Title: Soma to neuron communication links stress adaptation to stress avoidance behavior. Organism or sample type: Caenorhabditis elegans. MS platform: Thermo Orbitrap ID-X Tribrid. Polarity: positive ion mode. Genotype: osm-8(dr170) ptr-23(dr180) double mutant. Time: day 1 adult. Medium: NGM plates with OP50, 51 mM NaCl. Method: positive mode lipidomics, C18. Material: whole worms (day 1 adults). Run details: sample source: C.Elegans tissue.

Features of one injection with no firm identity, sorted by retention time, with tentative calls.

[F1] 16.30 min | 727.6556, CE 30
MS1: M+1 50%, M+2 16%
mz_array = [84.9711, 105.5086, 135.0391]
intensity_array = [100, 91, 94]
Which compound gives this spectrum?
Best ion formula, uncertain: C43H87N2O6+. This ion alone may not settle the call. Much of the strong signal is not assigned to this ion.

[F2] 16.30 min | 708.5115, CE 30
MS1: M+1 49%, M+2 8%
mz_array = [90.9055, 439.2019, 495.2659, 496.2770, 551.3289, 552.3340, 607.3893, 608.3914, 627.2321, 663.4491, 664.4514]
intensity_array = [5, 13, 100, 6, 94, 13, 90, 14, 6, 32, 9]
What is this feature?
Candidate ion formulas, none certain: C44H71NO4P+ 0.33. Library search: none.

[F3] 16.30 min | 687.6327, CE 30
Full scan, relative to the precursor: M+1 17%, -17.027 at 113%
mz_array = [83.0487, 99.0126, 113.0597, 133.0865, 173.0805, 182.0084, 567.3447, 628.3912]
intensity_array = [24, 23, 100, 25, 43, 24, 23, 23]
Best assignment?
Best ion formula, uncertain: C41H84NO6+. The selected precursor is its M+1 isotope peak. (p = 0.72)

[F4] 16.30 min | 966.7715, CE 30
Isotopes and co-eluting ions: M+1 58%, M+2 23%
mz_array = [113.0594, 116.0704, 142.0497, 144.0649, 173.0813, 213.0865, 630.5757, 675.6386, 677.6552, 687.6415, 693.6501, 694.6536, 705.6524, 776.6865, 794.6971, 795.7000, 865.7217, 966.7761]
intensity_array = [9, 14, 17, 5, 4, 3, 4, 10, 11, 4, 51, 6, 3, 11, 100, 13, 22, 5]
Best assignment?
Small ions: 144.0649 C6H10NO3+, 142.0497 C6H8NO3+, 116.0704 C5H10NO2+, 113.0594 C6H9O2+. No formula scored well. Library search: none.

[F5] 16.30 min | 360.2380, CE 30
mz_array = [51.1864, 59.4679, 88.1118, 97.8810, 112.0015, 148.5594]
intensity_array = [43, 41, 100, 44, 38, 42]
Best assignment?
Best ion formula, uncertain: C18H34NO6+. This scan alone may not settle the call. Much of the strong signal is not assigned to this ion. The spectrum may be mixed.

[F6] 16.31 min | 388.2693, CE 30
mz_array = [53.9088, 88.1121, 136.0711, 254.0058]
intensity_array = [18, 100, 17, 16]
assignment = ["", "C5H14N+", "", ""]
Annotation?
Best ion formula, uncertain: C20H38NO6+. (p = 0.61) The spectrum may be mixed.
Possible structures for C20H34O6 [M+NH4]+ (probability): TXB2, CCCCCC(O)C=CC1OC(O)CC(O)C1CC=CCCCC(=O)O 0.14 | not listed 0.86

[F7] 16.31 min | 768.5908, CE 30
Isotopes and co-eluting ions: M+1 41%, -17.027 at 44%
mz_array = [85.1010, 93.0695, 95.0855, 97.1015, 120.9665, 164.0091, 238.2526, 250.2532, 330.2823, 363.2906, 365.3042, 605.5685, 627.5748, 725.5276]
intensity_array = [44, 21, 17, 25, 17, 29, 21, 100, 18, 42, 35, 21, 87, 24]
assignment = ["C6H13+", "C7H9+", "C7H11+", "C7H13+", "", "", "C16H32N+", "C17H32N+", "", "C26H37N+•", "C23H41O3+", "", "", ""]
Identity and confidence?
Best ion formula, uncertain: C44H83NO7P+.

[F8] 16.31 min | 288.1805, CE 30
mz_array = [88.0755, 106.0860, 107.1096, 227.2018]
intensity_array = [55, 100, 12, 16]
assignment = ["C4H10NO+", "C4H12NO2+", "", ""]
Best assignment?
Best ion formula, uncertain: C14H26NO5+. This scan alone may not settle the call. (p = 0.86) The spectrum may be mixed.

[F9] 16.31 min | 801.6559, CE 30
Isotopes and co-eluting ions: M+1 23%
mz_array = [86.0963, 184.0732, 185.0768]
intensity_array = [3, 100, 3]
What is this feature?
Probably PC O-38:2, C46H90NO7P, as [M+H]+. The selected precursor is its M+1 isotope peak. (p = 0.83)

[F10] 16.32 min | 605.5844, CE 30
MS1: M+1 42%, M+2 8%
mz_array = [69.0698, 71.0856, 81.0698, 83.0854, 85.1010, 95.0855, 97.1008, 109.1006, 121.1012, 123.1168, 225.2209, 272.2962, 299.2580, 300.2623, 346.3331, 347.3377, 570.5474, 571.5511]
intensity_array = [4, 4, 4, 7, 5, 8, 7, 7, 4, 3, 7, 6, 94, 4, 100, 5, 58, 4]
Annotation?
Mass differences fit H2O + NH3 to 570.5474. Small ions: 109.1006 C8H13+, 97.1008 C7H13+, 95.0855 C7H11+, 85.1010 C6H13+, 83.0854 C6H11+. No formula scored well. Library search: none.

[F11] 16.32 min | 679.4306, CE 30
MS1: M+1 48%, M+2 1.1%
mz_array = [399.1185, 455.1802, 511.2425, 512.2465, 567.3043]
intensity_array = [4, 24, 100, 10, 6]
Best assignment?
Candidate ion formulas, none certain: C40H59N2O7+ 0.10. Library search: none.

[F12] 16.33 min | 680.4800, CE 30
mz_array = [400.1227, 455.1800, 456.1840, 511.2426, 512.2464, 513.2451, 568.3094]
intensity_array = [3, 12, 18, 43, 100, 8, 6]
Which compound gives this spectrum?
Best ion formula, uncertain: C42H67NO4P+. This scan alone may not settle the call. Much of the strong signal is not assigned to this ion. The spectrum may be mixed.

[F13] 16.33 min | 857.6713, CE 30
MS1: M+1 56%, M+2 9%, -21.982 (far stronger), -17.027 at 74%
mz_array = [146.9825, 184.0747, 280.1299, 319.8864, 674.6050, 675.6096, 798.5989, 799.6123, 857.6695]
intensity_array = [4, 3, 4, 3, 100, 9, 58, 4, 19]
assignment = ["", "", "", "", "", "", "C43H86NNaO8P+ loss of C3H9N", "", "C46H95N2NaO8P+ precursor"]
What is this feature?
Ion C46H95N2NaO8P+, likely [M+Na]+ of C46H95N2O8P; structure open. (p = 0.75)

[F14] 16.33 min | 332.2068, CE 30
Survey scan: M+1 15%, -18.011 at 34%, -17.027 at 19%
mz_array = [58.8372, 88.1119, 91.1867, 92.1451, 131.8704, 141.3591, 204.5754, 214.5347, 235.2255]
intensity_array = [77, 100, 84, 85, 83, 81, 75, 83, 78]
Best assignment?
Best ion formula, uncertain: C16H30NO6+. This ion alone may not settle the call. Much of the strong signal is not assigned to this ion.

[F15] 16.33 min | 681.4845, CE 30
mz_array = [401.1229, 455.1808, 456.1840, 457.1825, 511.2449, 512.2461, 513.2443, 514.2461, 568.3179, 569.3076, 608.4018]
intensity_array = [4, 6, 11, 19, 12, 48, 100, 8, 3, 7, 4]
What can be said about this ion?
Best ion formula, uncertain: C41H70KO5+. This ion alone may not settle the call. Much of the strong signal is not assigned to this ion. The spectrum may be mixed.
